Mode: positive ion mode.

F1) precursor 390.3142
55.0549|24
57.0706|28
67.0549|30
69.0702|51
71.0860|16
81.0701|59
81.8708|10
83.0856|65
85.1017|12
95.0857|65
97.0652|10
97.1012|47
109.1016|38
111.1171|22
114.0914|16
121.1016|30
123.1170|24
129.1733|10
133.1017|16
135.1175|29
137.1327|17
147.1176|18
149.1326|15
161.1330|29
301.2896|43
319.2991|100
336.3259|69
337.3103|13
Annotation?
Unknown. Retention time: 599 s.

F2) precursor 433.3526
55.0548|8 C4H7+
57.0340|77 C3H5O+
57.0704|66 C4H9+
67.0547|20 C5H7+
69.0703|14 C5H9+
71.0859|56 C5H11+
75.0444|82 C3H7O2+
81.0701|37 C6H9+
83.0857|27 C6H11+
85.1014|35 C6H13+
87.0441|7 C4H7O2+
95.0856|54 C7H11+
97.1014|33 C7H13+
109.1014|31 C8H13+
111.1169|16 C8H15+
123.1166|17 C9H15+
125.1316|5
131.0705|35 C6H11O3+
137.1328|11 C10H17+
149.0807|5 C6H13O4+
249.2578|4
267.2689|22 C18H35O+
338.2396|5
341.3055|100 C21H41O3+ (C3H8O3 lost)
415.3447|24
Which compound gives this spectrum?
Tentatively 3-(2,3-Dihydroxypropoxy)-2-hydroxypropyl stearate, CCCCCCCCCCCCCCCCCC(=O)OCC(O)COCC(O)CO or a related isomer (C24H48O6, [M+H]+). Estimated probability 0.59. Retention time: 607 s.
Possible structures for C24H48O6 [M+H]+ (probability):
  3-(2,3-Dihydroxypropoxy)-2-hydroxypropyl stearate, CCCCCCCCCCCCCCCCCC(=O)OCC(O)COCC(O)CO (0.59)
  [2-(2,3-dihydroxypropoxy)-3-hydroxypropyl] octadecanoate, CCCCCCCCCCCCCCCCCC(=O)OCC(CO)OCC(O)CO (0.07)
  CCCCCCCCCCCCCCCCCC(=O)OC(CO)COCC(O)CO (0.06)
  CC(C)CCCCCCCCCCCCCCC(=O)OCC(O)COCC(O)CO (0.03)
  not listed (0.25)

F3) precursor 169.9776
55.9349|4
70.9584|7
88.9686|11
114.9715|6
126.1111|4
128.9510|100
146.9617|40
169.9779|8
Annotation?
Reads as inorganic or metal-containing ion. Estimated probability 0.80. Retention time: 592 s.

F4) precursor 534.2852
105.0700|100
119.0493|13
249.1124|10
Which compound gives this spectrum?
Tentative formulas, best first: C32H40NO6+ (score 0.74, explains 100%). Under C32H40NO6+: fragments: 249.1124 C14H17O4+, 119.0493 C8H7O+, 105.0700 C8H9+. Retention time: 593 s.

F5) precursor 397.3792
55.0548|4 C4H7+
57.0704|7 C4H9+
67.0546|21 C5H7+
69.0703|9 C5H9+
71.0859|5 C5H11+
81.0701|45 C6H9+
83.0857|13 C6H11+
95.0856|49 C7H11+
97.1013|11 C7H13+
107.0856|4 C8H11+
109.1013|30 C8H13+
111.1167|4 C8H15+
121.1012|7 C9H13+
123.1169|21 C9H15+
135.1169|6 C10H15+
137.1326|10 C10H17+
149.1326|5 C11H17+
161.1327|5 C12H17+
299.2738|4
317.2842|11
335.2947|100
352.3214|93 C22H42NO2+ (C2H7N lost)
What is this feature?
Ion formula C24H49N2O2+; adduct and structure open. Another ion of the same compound would help confirm this. Estimated probability 0.92. Retention time: 595 s.

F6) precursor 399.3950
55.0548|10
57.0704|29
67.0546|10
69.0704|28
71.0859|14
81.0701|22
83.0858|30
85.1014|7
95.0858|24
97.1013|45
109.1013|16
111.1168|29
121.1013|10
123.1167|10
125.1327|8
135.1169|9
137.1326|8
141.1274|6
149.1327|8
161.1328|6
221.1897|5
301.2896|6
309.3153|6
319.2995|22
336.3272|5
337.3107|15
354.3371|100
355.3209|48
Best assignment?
Neutral losses: C2H7N to 354.3371. Retention time: 602 s.

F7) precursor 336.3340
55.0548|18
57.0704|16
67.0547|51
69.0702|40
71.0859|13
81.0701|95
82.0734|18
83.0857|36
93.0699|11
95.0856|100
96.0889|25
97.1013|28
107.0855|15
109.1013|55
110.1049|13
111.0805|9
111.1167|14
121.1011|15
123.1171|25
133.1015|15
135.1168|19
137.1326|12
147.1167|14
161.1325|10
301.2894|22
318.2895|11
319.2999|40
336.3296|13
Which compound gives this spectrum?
Not annotated. Retention time: 594 s.

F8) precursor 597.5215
57.0705|4 C4H9+
67.0547|6 C5H7+
69.0702|13 C5H9+
81.0699|14 C6H9+
83.0858|11 C6H11+
95.0857|15 C7H11+
97.1015|15 C7H13+
107.0856|7 C8H11+
109.1012|9 C8H13+
111.1169|4 C8H15+
121.1011|5 C9H13+
123.1171|5 C9H15+
135.1164|4 C10H15+
163.1486|8 C12H19+
180.1748|15 C12H22N+
189.1648|5 C14H21+
208.1699|9 C13H22NO+
226.1804|100 C13H24NO2+
244.1913|5 C13H26NO3+
301.2903|4 C22H37+
319.2996|16 C22H39O+
336.3259|7 C22H42NO+
354.3402|5
What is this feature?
Best ion formula, uncertain: C35H69N2O5+. Estimated probability 0.86. Retention time: 602 s.

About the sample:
Organism: Mus musculus
Acquired on: Q Exactive
Study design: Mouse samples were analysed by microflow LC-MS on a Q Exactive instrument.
Preparation in this study: Microflow LC on a Q Exactive.
Run details: method: microflow LC, Q Exactive
Title: 07192021 samples QE data
